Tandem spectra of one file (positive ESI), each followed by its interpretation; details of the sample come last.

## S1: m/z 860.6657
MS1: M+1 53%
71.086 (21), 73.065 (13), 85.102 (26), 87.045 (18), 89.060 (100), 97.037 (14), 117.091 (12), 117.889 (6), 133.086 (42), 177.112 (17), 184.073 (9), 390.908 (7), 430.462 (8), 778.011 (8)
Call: Tentatively CCCCCCCCCCCCCCCCCCOCCOCCOCCOCCOCCOCCOCCOCCOCCOCCOCCOCCOCCO or a related isomer (C44H90O14, [M+NH4]+). Retention time: 676 s. CE 30.
Possible structures for C44H90O14 [M+NH4]+ (probability): CCCCCCCCCCCCCCCCCCOCCOCCOCCOCCOCCOCCOCCOCCOCCOCCOCCOCCOCCO: 57%; not listed: 43%
Fragment ions: 71.086 C5H11+; 73.065 C4H9O+; 85.102 C6H13+; 87.045 C4H7O2+; 89.060 C4H9O2+; 117.091 C6H13O2+; 133.086 C6H13O3+; 177.112 C8H17O4+

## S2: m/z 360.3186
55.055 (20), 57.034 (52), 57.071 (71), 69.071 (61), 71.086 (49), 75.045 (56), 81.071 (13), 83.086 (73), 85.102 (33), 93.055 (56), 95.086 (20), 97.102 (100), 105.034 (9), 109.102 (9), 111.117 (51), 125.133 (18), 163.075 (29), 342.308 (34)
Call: Tentatively the lipid MG 18:0 (C21H42O4, [M+H]+). What was isolated is the M+1 isotope of that ion. The spectrum may be mixed. Retention time: 686 s. CE 30.

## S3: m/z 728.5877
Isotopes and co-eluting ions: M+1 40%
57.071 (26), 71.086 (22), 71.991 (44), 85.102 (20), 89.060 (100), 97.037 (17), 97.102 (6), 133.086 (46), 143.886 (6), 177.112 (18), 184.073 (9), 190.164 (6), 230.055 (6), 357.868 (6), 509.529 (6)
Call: Tentatively CCCCCCCCCCCCCCCCCCOCCOCCOCCOCCOCCOCCOCCOCCOCCOCCO or a related isomer (C38H78O11, [M+NH4]+). Retention time: 690 s. CE 30.
Possible structures for C38H78O11 [M+NH4]+ (probability): CCCCCCCCCCCCCCCCCCOCCOCCOCCOCCOCCOCCOCCOCCOCCOCCO: 65%; not listed: 35%
Fragment ions: 57.071 C4H9+; 71.086 C5H11+; 85.102 C6H13+; 97.102 C7H13+

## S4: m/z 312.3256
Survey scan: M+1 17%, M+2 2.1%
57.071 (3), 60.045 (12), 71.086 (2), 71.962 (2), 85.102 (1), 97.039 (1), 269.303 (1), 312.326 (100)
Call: Tentatively N-octadecylacetamide, CCCCCCCCCCCCCCCCCCNC(C)=O or a related isomer (C20H41NO, [M+H]+). Retention time: 709 s. CE 30.
Possible structures for C20H41NO [M+H]+ (probability): N-octadecylacetamide, CCCCCCCCCCCCCCCCCCNC(C)=O: 68%; not listed: 32%
Fragment ions: 57.071 C4H9+; 60.045 C2H6NO+; 71.086 C5H11+; 85.102 C6H13+; 312.326 C20H42NO+ (precursor)

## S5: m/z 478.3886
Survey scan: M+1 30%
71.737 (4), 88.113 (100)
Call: Ion formula C29H52NO4+; adduct and structure open. This scan alone may not settle the call. Retention time: 711 s. CE 30.
Fragment ions: 88.113 C5H14N+

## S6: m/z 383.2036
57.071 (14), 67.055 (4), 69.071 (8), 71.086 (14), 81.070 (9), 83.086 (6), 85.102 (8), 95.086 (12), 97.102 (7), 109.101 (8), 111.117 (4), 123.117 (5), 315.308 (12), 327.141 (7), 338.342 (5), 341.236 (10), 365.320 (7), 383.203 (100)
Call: [M+Na]+ of C18H32O7, probably Tributyl citrate, CCCCOC(=O)CC(O)(CC(=O)OCCCC)C(=O)OCCCC. Another ion of the same compound would help confirm this. The spectrum may be mixed. Retention time: 732 s. CE 30.
Fragment ions: 57.071 C4H9+ from *CCCC; 67.055 C5H7+; 69.071 C5H9+; 71.086 C5H11+; 81.070 C6H9+; 83.086 C6H11+; 85.102 C6H13+; 95.086 C7H11+; 97.102 C7H13+; 109.101 C8H13+; 111.117 C8H15+; 123.117 C9H15+; 383.203 C18H32NaO7+ (precursor)

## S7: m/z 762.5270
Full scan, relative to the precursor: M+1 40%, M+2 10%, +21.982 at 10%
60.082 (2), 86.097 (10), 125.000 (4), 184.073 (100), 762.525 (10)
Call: Likely formula C40H77NO10P ([M]+, ion C40H77NO10P+). Retention time: 714 s. CE 30.
Fragment ions: 86.097 C5H12N+; 125.000 C2H6O4P+; 184.073 C5H15NO4P+; 762.525 C40H77NO10P+ (precursor)

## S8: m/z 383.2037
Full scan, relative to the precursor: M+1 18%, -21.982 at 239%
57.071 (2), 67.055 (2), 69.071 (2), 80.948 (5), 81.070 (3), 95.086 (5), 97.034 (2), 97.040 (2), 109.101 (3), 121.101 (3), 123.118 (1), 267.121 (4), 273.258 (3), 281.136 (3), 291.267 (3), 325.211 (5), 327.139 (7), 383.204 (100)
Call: Ion formula C18H32NaO7+; adduct and structure open. Another ion of the same compound would help confirm this. Retention time: 666 s. CE 30.
Fragment ions: 57.071 C4H9+; 67.055 C5H7+; 69.071 C5H9+; 81.070 C6H9+; 95.086 C7H11+; 109.101 C8H13+; 121.101 C9H13+; 123.118 C9H15+; 267.121 C12H20NaO5+; 281.136 C13H22NaO5+; 383.204 C18H32NaO7+ (precursor)

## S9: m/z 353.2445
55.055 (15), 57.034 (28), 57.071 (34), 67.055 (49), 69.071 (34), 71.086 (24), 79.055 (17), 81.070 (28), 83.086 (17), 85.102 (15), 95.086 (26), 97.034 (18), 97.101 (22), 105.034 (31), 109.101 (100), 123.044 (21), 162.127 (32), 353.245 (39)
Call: Ion formula probably C22H34NaO2+. Another ion of the same compound would help confirm this. The spectrum may be mixed. Retention time: 675 s. CE 30.
Fragment ions: 55.055 C4H7+; 57.034 C3H5O+; 57.071 C4H9+; 67.055 C5H7+; 69.071 C5H9+; 71.086 C5H11+; 79.055 C6H7+; 81.070 C6H9+; 83.086 C6H11+; 85.102 C6H13+; 95.086 C7H11+; 97.101 C7H13+; 105.034 C7H5O+; 109.101 C8H13+; 123.044 C7H7O2+; 353.245 C22H34NaO2+ (precursor)

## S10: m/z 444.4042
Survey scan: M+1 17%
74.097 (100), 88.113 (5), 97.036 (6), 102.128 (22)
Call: Ion formula probably C26H54NO4+. Retention time: 710 s. CE 30.

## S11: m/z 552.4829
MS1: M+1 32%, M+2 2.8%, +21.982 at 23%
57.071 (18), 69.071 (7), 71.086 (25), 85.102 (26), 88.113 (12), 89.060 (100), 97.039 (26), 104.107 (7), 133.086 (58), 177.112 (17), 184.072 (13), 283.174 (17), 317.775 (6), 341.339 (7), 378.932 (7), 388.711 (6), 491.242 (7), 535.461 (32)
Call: Tentatively CCCCCCCCCCCCCCCCCCOCCOCCOCCOCCOCCOCCO or a related isomer (C30H62O7, [M+NH4]+). Class: Organooxygen compounds. Retention time: 714 s. CE 30.
Possible structures for C30H62O7 [M+NH4]+ (probability): CCCCCCCCCCCCCCCCCCOCCOCCOCCOCCOCCOCCO: 63%; not listed: 37%
Fragment ions: 57.071 C4H9+; 69.071 C5H9+; 71.086 C5H11+; 85.102 C6H13+

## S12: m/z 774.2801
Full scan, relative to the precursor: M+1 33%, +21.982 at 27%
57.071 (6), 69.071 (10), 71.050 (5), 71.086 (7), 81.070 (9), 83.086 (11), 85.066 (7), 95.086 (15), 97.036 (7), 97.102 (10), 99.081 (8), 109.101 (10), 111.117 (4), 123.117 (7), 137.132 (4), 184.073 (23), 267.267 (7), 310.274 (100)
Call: By mass alone: 123.117 C9H15+, 109.101 C8H13+, 99.081 C6H11O+, 97.102 C7H13+, 95.086 C7H11+, 83.086 C6H11+, 81.070 C6H9+. No formula scored well. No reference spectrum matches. Retention time: 715 s. CE 30.

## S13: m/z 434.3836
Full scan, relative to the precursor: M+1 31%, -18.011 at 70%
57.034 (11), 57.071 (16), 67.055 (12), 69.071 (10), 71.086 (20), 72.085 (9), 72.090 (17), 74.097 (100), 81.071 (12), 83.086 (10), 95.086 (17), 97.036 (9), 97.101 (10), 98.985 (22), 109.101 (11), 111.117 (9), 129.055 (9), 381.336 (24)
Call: Ion formula probably C24H52NO5+. Another ion of the same compound would help confirm this. Retention time: 722 s. CE 30.
Fragment ions: 57.034 C3H5O+; 57.071 C4H9+; 67.055 C5H7+; 69.071 C5H9+; 71.086 C5H11+; 74.097 C4H12N+; 81.071 C6H9+; 83.086 C6H11+; 95.086 C7H11+; 97.101 C7H13+; 109.101 C8H13+; 111.117 C8H15+; 129.055 C6H9O3+; 381.336 C24H45O3+ (2 H2O + NH3 lost)

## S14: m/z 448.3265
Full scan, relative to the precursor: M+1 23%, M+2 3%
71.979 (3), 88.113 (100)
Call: By mass alone: 88.113 C5H14N+. Ranked ion formulas (unconfirmed): C23H46NO7+ (72% of fragment height). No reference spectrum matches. Retention time: 727 s. CE 30.

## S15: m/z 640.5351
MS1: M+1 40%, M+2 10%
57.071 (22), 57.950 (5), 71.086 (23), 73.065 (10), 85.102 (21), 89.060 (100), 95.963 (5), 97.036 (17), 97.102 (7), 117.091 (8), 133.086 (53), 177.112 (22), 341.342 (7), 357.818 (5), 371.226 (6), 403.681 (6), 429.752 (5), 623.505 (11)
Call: Tentatively CCCCCCCCCCCCCCCCCCOCCOCCOCCOCCOCCOCCOCCOCCO or a related isomer (C34H70O9, [M+NH4]+). Retention time: 701 s. CE 30.
Possible structures for C34H70O9 [M+NH4]+ (probability): CCCCCCCCCCCCCCCCCCOCCOCCOCCOCCOCCOCCOCCOCCO: 59%; not listed: 41%
Fragment ions: 57.071 C4H9+; 71.086 C5H11+; 73.065 C4H9O+; 85.102 C6H13+; 97.102 C7H13+; 117.091 C6H13O2+; 341.342 C22H45O2+

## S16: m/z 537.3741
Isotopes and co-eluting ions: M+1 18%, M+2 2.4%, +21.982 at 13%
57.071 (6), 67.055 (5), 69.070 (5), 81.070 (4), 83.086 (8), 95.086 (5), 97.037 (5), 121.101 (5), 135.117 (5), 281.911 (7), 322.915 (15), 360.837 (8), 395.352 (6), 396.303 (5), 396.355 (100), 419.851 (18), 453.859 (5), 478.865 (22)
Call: Ion formula C27H55NO7P+; adduct and structure open. What was isolated is the M+1 isotope of that ion. Retention time: 674 s. CE 30.

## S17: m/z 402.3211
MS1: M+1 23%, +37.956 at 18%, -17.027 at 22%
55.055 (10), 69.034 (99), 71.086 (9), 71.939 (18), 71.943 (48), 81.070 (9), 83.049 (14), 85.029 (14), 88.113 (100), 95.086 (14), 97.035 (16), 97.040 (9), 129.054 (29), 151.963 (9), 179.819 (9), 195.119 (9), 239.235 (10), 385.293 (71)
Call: Ion formula probably C22H44NO5+. Retention time: 663 s. CE 30.
Fragment ions: 55.055 C4H7+; 69.034 C4H5O+; 71.086 C5H11+; 81.070 C6H9+; 83.049 C5H7O+; 85.029 C4H5O2+; 88.113 C5H14N+; 95.086 C7H11+; 129.054 C6H9O3+

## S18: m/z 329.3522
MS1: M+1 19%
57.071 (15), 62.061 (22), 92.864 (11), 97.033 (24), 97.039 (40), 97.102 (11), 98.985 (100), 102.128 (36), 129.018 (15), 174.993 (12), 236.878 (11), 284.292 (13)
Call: By mass alone: 102.128 C6H16N+, 97.102 C7H13+. No formula scored well. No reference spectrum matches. Retention time: 674 s. CE 30.

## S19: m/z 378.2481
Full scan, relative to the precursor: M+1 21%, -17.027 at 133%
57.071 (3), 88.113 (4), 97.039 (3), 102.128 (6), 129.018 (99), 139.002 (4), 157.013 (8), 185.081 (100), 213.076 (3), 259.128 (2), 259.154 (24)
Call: [M+NH4]+ of C18H32O7; probably Tributyl citrate, CCCCOC(=O)CC(O)(CC(=O)OCCCC)C(=O)OCCCC or a near isomer. Retention time: 738 s. CE 30.
Possible structures for C18H32O7 [M+NH4]+ (probability): Tributyl citrate, CCCCOC(=O)CC(O)(CC(=O)OCCCC)C(=O)OCCCC: 39%; tris(2-methylpropyl) 2-hydroxypropane-1,2,3-tricarboxylate, CC(C)COC(=O)CC(O)(CC(=O)OCC(C)C)C(=O)OCC(C)C: 4%; not listed: 57%
Fragment ions: 129.018 C5H5O4+; 157.013 C6H5O5+; 185.081 C9H13O4+

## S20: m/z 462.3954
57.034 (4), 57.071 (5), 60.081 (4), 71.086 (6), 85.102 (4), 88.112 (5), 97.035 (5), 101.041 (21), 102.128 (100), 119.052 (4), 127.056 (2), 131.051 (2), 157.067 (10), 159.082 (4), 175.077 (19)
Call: By mass alone: 102.128 C6H16N+, 71.086 C5H11+. No formula scored well. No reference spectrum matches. The spectrum may be mixed. Retention time: 701 s. CE 30.

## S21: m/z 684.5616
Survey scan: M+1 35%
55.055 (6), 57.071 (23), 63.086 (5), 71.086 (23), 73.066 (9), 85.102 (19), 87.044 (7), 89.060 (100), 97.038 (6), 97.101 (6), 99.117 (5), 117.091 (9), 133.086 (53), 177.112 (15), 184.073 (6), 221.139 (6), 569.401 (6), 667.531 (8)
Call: Tentatively CCCCCCCCCCCCCCCCCCOCCOCCOCCOCCOCCOCCOCCOCCOCCO or a related isomer (C36H74O10, [M+NH4]+). Retention time: 694 s. CE 30.
Possible structures for C36H74O10 [M+NH4]+ (probability): CCCCCCCCCCCCCCCCCCOCCOCCOCCOCCOCCOCCOCCOCCOCCO: 53%; not listed: 47%
Fragment ions: 55.055 C4H7+; 57.071 C4H9+; 71.086 C5H11+; 73.066 C4H9O+; 85.102 C6H13+; 87.044 C4H7O2+; 97.101 C7H13+; 99.117 C7H15+; 117.091 C6H13O2+

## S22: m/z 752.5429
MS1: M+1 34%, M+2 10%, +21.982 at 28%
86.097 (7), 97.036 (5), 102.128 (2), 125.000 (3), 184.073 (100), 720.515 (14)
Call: Ranked ion formulas (unconfirmed): C39H79NO10P+ (65% of fragment height). The first would be C39H78NO10P as [M+H]+. If C39H79NO10P+: main product ions: 184.073 C5H15NO4P+, 86.097 C5H12N+. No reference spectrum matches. Retention time: 702 s. CE 30.

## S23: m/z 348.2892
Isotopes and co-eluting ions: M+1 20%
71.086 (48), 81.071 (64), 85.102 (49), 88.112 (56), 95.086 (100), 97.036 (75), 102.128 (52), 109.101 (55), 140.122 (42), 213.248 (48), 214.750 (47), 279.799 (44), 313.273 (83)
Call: Ion formula probably C22H38NO2+. Retention time: 672 s. CE 30.
Fragment ions: 71.086 C5H11+; 81.071 C6H9+; 85.102 C6H13+; 88.112 C5H14N+; 95.086 C7H11+; 102.128 C6H16N+; 109.101 C8H13+

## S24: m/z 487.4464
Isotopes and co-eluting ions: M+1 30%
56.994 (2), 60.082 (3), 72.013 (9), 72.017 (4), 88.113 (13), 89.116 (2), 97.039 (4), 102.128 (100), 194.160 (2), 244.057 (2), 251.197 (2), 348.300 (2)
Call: Ranked ion formulas (unconfirmed): C28H59N2O4+ (53% of fragment height). If C28H59N2O4+: assigned ions: 102.128 C6H16N+, 88.113 C5H14N+. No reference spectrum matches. Retention time: 675 s. CE 30.

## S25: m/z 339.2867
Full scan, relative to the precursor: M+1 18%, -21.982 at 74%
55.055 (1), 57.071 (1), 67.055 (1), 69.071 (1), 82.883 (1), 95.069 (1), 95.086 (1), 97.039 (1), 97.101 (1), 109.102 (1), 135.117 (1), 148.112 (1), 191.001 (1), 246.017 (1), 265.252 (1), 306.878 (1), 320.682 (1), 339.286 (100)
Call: Likely the lipid MG O-16:0 (C19H40O3, [M+Na]+). Another ion of the same compound would help confirm this. Retention time: 666 s. CE 30.
Fragment ions: 55.055 C4H7+; 57.071 C4H9+; 67.055 C5H7+; 69.071 C5H9+; 95.086 C7H11+; 97.101 C7H13+; 109.102 C8H13+; 135.117 C10H15+; 339.286 C19H40NaO3+ (precursor)

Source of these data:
Sample origin: Mus musculus
Acquired on: Thermo Q Exactive Plus Orbitrap
Study design: Mouse N2A cells lacking Piezo1 were transfected with an empty tdTomato vector (mock), TMEM120A or TMEM120B. Lipid profiles were compared to test whether TMEM120A changes cellular lipid content, which could explain its inhibition of PIEZO2 channels.
Time: 48 hours after transfection
Method: positive ionization, reversed phase lipidomics
Strain: N2A Piezo1 knockout cell line
Material: Neuro2A cells
Run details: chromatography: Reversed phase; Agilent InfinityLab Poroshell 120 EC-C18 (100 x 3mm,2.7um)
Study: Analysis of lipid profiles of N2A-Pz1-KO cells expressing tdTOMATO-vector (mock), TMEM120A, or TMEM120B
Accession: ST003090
